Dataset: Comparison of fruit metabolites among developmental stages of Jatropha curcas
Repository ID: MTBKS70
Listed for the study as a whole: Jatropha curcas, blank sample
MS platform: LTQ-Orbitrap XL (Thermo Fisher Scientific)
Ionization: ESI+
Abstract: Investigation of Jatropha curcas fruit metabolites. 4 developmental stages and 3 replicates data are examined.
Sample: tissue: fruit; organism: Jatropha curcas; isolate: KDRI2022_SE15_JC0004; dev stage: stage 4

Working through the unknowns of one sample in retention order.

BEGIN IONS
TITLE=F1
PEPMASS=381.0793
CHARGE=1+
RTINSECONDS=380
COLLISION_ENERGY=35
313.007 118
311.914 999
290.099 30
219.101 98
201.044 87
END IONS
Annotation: Reads as inorganic or metal-containing ion. This scan alone may not settle the call.

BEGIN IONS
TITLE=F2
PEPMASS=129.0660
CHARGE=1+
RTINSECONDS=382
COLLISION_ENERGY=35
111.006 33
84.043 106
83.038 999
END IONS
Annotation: Ion formula probably C5H9N2O2+.

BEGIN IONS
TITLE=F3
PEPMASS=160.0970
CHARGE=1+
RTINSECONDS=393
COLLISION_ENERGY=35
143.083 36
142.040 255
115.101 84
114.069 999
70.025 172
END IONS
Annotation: Ion formula probably C7H14NO3+.

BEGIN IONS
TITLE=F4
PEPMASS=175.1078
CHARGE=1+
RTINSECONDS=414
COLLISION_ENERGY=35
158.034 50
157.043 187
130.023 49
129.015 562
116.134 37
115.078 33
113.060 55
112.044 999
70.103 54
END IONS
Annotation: Ion formula probably C7H15N2O3+. This scan alone may not settle the call. Some main peaks are unassigned, so the spectrum may be mixed.

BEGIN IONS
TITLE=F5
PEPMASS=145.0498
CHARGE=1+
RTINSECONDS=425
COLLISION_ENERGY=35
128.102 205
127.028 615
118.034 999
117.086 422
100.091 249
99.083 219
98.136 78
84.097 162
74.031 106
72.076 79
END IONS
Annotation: Ion formula probably C6H9O4+. This scan alone may not settle the call. Some main peaks are unassigned, so the spectrum may be mixed.

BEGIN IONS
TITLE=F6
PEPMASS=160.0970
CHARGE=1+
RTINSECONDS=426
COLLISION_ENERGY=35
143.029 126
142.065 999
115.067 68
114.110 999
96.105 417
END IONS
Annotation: Ion formula probably C7H14NO3+. This scan alone may not settle the call. Some main peaks are unassigned, so the spectrum may be mixed.

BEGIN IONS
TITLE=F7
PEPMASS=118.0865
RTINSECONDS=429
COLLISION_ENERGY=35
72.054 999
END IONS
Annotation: Ion formula probably C5H12NO2+. This scan alone may not settle the call. Some main peaks are unassigned, so the spectrum may be mixed.

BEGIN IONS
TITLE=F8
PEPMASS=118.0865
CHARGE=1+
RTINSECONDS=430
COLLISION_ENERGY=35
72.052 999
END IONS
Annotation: Ion formula probably C5H12NO2+. This scan alone may not settle the call. Some main peaks are unassigned, so the spectrum may be mixed.
